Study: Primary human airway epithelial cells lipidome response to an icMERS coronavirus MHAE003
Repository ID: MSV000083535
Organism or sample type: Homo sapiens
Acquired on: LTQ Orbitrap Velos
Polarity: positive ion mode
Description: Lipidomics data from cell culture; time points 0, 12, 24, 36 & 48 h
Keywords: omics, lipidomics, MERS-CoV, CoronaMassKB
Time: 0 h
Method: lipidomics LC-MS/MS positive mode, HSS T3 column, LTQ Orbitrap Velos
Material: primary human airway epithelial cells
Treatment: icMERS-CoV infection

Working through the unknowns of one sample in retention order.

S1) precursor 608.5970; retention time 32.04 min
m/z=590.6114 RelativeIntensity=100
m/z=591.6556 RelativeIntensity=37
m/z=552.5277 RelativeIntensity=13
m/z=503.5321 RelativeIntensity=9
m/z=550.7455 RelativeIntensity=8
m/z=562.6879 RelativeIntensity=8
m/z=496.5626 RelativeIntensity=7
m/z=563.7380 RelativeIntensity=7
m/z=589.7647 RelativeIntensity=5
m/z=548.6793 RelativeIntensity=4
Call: Ion formula probably C39H78NO3+. A better scan would help confirm this. Much of the strong signal is not assigned to this ion.

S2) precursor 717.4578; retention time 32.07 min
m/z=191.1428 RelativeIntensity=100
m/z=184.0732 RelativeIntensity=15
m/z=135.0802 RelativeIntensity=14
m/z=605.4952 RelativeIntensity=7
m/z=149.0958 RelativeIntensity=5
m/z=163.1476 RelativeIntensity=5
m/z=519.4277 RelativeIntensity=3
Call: [M+NH4]+ of C42H57N3O6, probably Antioxidant TH-1790, Cc1cc(C(C)(C)C)c(O)c(C)c1Cn1c(=O)n(Cc2c(C)cc(C(C)(C)C)c(O)c2C)c(=O)n(Cc2c(C)cc(C(C)(C)C)c(O)c2C)c1=O. Confidence 0.81.
Chance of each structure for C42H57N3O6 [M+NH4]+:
  Antioxidant TH-1790, Cc1cc(C(C)(C)C)c(O)c(C)c1Cn1c(=O)n(Cc2c(C)cc(C(C)(C)C)c(O)c2C)c(=O)n(Cc2c(C)cc(C(C)(C)C)c(O)c2C)c1=O, p=0.81
  none of these, p=0.19
Assigned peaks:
  m/z 135.0802 C9H11O+
  m/z 149.0958 C10H13O+
  m/z 163.1476 C12H19+
  m/z 191.1428 C13H19O+ from *Cc1c(C)cc(C(C)(C)C)c(O)c1C

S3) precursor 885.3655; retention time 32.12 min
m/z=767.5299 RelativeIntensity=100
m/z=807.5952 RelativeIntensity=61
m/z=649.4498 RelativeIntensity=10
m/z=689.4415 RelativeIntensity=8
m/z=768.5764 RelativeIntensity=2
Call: Ion formula probably C53H59O8P2+. A better scan would help confirm this. Much of the strong signal is not assigned to this ion.

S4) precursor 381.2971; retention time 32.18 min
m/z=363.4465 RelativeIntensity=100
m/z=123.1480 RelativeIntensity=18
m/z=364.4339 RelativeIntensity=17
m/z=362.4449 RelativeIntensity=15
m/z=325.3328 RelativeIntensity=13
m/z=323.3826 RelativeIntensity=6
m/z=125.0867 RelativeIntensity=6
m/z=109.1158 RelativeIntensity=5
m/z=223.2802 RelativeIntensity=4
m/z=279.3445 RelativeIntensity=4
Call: Ion formula probably C21H42NaO4+. A better scan would help confirm this.

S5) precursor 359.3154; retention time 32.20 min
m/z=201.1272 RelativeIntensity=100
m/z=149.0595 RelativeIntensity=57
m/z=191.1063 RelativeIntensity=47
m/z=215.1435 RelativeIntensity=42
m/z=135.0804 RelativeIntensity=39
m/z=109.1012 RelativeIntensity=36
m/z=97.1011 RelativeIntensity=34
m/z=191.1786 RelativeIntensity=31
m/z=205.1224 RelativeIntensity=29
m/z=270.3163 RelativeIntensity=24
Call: The ion is C21H43O4+.

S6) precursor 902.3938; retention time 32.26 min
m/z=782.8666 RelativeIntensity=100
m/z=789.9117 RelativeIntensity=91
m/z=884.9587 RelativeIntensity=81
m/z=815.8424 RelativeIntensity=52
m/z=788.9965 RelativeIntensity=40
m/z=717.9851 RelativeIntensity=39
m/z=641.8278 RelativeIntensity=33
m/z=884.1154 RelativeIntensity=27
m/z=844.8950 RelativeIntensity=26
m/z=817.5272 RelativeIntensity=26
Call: Ion formula probably C53H62NO8P2+. Another ion of the same compound would help confirm this. Much of the strong signal is not assigned to this ion.

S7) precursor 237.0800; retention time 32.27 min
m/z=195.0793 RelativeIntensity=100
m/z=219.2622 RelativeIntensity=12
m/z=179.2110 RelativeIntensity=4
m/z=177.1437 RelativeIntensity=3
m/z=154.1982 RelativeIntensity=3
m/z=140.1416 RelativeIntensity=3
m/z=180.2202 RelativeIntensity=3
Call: The ion is C10H13N4OS+. A better scan would help confirm this. Much of the strong signal is not assigned to this ion.

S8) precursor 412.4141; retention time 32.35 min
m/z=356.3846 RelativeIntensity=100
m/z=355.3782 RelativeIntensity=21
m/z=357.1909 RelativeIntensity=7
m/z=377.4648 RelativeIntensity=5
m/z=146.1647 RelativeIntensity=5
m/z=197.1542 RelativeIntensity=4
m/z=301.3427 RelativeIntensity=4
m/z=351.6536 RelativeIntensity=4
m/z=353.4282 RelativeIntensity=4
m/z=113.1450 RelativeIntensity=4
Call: Ion formula probably C26H54NO2+. A better scan would help confirm this. Much of the strong signal is not assigned to this ion.

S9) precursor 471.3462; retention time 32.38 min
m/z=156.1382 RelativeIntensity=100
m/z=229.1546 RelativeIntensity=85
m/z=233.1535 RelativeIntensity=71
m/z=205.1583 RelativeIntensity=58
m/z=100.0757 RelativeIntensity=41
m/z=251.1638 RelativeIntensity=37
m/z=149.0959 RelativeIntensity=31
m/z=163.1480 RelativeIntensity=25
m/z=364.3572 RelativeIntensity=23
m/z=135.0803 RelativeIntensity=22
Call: C30H47O4+; most likely C30H46O4 as [M+H]+. No structure assigned. Confidence 0.75.
Chance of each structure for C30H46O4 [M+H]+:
  enoxolone, CC1(C(=O)O)CCC2(C)CCC3(C)C(=CC(=O)C4C5(C)CCC(O)C(C)(C)C5CCC43C)C2C1, p=0.28
  C=C1CCC(CC=C(C)CCC=C(CCC=C(C)C)C(=O)O)C(C)(C)C1CCC(C)=CC(=O)O, p=0.09
  Obtusilin, CC1CCC2(C(=O)O)CCC3(C)C(=CC(=O)C4C5(C)CCC(O)C(C)(C)C5CCC43C)C2C1C, p=0.03
  none of these, p=0.60
Assigned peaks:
  m/z 135.0803 C9H11O+
  m/z 149.0959 C10H13O+
  m/z 163.1480 C12H19+
  m/z 205.1583 C14H21O+
  m/z 233.1535 C15H21O2+
  m/z 251.1638 C15H23O3+

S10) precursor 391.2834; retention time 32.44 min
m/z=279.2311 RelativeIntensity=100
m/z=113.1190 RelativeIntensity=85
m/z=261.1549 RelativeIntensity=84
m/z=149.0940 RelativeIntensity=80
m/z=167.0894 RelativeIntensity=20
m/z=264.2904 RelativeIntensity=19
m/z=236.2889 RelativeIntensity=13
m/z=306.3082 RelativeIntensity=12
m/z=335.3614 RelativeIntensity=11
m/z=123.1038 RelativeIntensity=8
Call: Ion formula probably C24H39O4+. Much of the strong signal is not assigned to this ion.

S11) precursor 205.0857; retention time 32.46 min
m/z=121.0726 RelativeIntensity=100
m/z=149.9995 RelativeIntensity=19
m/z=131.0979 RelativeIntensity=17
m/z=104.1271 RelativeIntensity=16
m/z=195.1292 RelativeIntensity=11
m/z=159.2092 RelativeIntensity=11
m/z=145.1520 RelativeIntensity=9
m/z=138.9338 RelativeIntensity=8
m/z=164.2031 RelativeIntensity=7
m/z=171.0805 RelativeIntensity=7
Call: Ion formula probably C12H13O3+. A better scan would help confirm this. Much of the strong signal is not assigned to this ion.

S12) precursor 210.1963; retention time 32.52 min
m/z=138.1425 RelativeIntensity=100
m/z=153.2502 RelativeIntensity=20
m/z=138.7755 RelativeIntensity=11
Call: The ion is C12H24N3+. A better scan would help confirm this. Much of the strong signal is not assigned to this ion.

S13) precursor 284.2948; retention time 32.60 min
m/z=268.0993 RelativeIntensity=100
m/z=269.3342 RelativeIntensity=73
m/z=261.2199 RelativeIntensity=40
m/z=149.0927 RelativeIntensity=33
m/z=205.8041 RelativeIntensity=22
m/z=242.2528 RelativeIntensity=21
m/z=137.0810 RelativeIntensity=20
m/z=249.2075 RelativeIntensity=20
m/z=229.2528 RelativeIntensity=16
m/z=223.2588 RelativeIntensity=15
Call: The ion is C18H38NO+. Much of the strong signal is not assigned to this ion.

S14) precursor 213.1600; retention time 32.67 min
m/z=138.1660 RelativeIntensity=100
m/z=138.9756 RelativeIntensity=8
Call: The ion is C11H21N2O2+. A better scan would help confirm this. Much of the strong signal is not assigned to this ion.

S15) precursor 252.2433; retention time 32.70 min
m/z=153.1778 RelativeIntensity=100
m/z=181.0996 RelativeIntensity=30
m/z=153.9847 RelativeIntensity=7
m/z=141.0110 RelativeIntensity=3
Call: The ion is C15H30N3+. A better scan would help confirm this. Much of the strong signal is not assigned to this ion.

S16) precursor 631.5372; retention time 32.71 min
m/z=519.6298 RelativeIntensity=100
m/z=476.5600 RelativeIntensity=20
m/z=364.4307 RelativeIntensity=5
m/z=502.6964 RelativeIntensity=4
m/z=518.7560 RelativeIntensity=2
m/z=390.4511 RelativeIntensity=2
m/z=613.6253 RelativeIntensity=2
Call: Likely inorganic or metal-containing ion. A better scan would help confirm this. Confidence 0.78.

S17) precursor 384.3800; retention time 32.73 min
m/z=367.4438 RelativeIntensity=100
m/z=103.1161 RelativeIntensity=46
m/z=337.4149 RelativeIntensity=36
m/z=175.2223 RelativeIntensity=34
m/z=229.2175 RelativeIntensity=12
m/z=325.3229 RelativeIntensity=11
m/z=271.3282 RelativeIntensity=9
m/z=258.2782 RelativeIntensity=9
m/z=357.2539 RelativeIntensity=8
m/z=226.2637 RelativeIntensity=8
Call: Ion formula probably C24H50NO2+. A better scan would help confirm this. Much of the strong signal is not assigned to this ion.

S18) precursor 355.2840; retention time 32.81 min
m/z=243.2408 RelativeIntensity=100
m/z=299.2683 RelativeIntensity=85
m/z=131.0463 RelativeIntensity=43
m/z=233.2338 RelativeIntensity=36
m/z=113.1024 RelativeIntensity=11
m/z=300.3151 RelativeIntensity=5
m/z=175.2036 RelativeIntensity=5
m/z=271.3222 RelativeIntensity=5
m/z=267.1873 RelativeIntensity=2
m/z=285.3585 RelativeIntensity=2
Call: Ion formula probably C21H39O4+. A better scan would help confirm this. Much of the strong signal is not assigned to this ion.

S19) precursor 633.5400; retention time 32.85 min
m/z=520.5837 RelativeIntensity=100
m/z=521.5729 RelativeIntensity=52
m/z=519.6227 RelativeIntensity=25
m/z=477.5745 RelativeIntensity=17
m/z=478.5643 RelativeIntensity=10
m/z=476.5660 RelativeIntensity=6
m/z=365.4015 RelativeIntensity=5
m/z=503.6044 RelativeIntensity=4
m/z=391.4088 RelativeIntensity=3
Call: Likely inorganic or metal-containing ion. A better scan would help confirm this. Confidence 0.78.

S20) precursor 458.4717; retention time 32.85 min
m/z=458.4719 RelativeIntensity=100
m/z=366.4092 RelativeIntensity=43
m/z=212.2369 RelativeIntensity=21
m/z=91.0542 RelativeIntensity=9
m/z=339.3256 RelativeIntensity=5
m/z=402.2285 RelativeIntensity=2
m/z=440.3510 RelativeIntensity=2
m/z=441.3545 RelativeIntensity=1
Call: Likely benzyl-didodecyl-methylazanium, CCCCCCCCCCCC[N+](C)(CCCCCCCCCCCC)Cc1ccccc1 or a close isomer (C32H60N, [M]+). Confidence 0.74.
Chance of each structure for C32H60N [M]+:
  benzyl-didodecyl-methylazanium, CCCCCCCCCCCC[N+](C)(CCCCCCCCCCCC)Cc1ccccc1, p=0.74
  none of these, p=0.26
Assigned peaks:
  m/z 91.0542 C7H7+
  m/z 212.2369 C14H30N+
  m/z 366.4092 C25H52N+ (loss of C7H8)
  m/z 458.4719 C32H60N+ precursor

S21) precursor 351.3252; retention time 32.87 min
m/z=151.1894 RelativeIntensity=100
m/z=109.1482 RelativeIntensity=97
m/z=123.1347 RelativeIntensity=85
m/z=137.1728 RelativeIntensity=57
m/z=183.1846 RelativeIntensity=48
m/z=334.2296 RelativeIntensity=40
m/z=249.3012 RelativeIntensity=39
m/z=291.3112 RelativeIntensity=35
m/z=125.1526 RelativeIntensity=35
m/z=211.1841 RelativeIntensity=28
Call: The ion is C23H43O2+. A better scan would help confirm this. Much of the strong signal is not assigned to this ion.

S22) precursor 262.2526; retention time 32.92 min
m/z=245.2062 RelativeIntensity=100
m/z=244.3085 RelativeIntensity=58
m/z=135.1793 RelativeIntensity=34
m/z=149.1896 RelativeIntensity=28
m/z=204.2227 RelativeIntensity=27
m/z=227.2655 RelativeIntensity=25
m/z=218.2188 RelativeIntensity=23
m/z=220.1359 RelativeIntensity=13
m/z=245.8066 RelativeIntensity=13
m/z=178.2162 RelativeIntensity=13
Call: Ion formula probably C18H32N+. A better scan would help confirm this. Much of the strong signal is not assigned to this ion.

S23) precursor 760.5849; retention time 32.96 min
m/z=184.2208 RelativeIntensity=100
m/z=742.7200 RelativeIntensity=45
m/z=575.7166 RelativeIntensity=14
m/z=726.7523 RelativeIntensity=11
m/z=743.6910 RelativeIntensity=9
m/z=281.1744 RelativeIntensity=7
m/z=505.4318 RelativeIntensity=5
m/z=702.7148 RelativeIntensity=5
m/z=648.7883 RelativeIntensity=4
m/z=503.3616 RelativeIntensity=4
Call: Ion formula probably C42H83NO8P+. Much of the strong signal is not assigned to this ion.

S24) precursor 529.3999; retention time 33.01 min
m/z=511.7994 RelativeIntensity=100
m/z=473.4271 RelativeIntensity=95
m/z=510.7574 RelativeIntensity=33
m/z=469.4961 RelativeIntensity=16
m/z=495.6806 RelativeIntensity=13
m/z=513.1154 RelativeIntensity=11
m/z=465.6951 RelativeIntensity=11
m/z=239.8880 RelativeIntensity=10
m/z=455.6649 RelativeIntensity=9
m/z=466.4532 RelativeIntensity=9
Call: Ion formula probably C32H53N2O4+. Another ion of the same compound would help confirm this. Much of the strong signal is not assigned to this ion.

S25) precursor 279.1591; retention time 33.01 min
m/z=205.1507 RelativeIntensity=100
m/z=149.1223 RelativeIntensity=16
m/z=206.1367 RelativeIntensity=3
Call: The ion is C16H23O4+. A better scan would help confirm this. Much of the strong signal is not assigned to this ion.

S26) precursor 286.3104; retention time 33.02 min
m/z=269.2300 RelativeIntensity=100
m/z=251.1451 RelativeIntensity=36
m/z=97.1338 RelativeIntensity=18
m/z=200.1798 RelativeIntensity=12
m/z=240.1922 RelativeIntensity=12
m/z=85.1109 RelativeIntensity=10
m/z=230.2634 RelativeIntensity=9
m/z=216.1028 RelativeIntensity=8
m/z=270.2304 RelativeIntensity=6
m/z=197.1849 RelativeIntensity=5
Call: Ion formula probably C18H40NO+. A better scan would help confirm this. Much of the strong signal is not assigned to this ion.

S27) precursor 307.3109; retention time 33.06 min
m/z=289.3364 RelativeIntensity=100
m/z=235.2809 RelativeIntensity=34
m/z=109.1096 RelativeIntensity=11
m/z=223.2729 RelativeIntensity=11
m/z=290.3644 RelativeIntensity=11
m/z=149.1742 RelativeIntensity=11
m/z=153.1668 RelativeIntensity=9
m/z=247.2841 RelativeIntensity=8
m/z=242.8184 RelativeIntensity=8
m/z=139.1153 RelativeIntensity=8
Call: Ion formula probably C20H39N2+. A better scan would help confirm this. Much of the strong signal is not assigned to this ion.

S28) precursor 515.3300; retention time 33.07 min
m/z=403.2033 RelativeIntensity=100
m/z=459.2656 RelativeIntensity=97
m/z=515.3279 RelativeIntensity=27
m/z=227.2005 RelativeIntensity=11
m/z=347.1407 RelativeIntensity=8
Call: C31H48O4P+; most likely C31H47O4P as [M+H]+. No structure assigned. A better scan would help confirm this. Confidence 0.73.
Assigned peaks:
  m/z 347.1407 C19H24O4P+ (loss of C12H24)
  m/z 403.2033 C23H32O4P+ (loss of C8H16)
  m/z 459.2656 C27H40O4P+ (loss of C4H8)
  m/z 515.3279 C31H48O4P+ precursor

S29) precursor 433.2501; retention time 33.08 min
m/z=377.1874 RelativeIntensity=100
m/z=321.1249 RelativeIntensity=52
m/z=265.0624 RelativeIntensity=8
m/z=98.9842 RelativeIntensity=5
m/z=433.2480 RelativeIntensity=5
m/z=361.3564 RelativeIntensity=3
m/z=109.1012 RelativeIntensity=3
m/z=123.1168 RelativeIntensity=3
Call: C25H38O4P+; most likely C25H37O4P as [M+H]+. No structure assigned. Confidence 0.85.
Assigned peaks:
  m/z 98.9842 H4O4P+
  m/z 265.0624 C13H14O4P+ (loss of C12H24)
  m/z 321.1249 C17H22O4P+ (loss of C8H16)
  m/z 377.1874 C21H30O4P+ (loss of C4H8)
  m/z 433.2480 C25H38O4P+ precursor

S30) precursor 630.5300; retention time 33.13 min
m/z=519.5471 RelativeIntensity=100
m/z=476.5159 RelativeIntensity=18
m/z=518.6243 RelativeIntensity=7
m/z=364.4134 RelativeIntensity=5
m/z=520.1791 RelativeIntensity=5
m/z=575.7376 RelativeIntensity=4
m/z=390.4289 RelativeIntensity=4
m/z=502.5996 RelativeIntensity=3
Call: Likely inorganic or metal-containing ion. A better scan would help confirm this. Confidence 0.71.

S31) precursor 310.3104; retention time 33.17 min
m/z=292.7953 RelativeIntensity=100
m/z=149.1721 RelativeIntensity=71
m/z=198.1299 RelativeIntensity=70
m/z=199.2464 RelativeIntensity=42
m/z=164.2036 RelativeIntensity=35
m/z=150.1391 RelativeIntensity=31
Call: Ion formula probably C20H40NO+. A better scan would help confirm this. Much of the strong signal is not assigned to this ion.

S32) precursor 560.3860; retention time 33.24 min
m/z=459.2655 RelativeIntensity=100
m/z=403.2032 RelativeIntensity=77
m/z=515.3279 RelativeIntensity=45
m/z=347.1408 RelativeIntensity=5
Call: Losses from the precursor: C2H7N to 515.3279. Ranked ion formulas (unconfirmed): C33H55NO4P+ 0.16.

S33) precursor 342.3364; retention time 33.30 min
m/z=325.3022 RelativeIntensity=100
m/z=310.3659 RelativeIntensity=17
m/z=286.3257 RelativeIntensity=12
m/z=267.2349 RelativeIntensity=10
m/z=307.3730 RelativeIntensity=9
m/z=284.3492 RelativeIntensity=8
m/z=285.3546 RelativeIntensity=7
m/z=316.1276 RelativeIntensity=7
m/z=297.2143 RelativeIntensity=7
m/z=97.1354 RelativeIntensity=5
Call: Ion formula probably C21H44NO2+. A better scan would help confirm this. Much of the strong signal is not assigned to this ion.

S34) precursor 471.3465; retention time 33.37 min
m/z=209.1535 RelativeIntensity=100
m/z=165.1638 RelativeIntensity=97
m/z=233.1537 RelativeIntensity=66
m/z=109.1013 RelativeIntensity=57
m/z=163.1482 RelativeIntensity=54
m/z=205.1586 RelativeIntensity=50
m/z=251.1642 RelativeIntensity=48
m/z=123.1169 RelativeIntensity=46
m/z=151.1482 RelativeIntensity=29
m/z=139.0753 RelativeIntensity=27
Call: C30H47O4+; most likely C30H46O4 as [M+H]+. No structure assigned. Confidence 0.81.
Assigned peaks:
  m/z 109.1013 C8H13+
  m/z 123.1169 C9H15+
  m/z 139.0753 C8H11O2+
  m/z 151.1482 C11H19+
  m/z 163.1482 C12H19+
  m/z 165.1638 C12H21+
  m/z 205.1586 C14H21O+
  m/z 209.1535 C13H21O2+
  m/z 233.1537 C15H21O2+
  m/z 251.1642 C15H23O3+
